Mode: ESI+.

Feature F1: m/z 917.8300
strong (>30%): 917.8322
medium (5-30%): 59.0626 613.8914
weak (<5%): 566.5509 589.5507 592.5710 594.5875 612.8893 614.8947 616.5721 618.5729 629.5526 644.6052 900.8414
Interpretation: Tentative composition C57H109N2O6+. Another ion of the same compound would help confirm this. Observed at 10.6 min.

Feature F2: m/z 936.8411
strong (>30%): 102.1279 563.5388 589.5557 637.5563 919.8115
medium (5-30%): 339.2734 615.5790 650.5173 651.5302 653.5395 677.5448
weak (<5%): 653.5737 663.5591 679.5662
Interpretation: Tentative composition C61H110NO5+. Observed at 10.8 min.
Peak formulas, by exact mass: 563.5388 C37H71O3+; 589.5557 C39H73O3+; 637.5563 C43H73O3+; 679.5662 C45H75O4+; 919.8115 C61H107O5+

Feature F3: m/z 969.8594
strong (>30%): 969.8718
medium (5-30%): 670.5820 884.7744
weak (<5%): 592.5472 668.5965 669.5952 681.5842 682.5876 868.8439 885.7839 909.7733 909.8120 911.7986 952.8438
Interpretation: Composition C61H113N2O6+; not identified further. Another ion of the same compound would help confirm this. Observed at 10.8 min.

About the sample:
Organism or sample type: Mus musculus
Sample metadata: genotype: RAGE knockout; material: macrophages; method: QTOF positive mode; treatment: palmitate + oleate
Data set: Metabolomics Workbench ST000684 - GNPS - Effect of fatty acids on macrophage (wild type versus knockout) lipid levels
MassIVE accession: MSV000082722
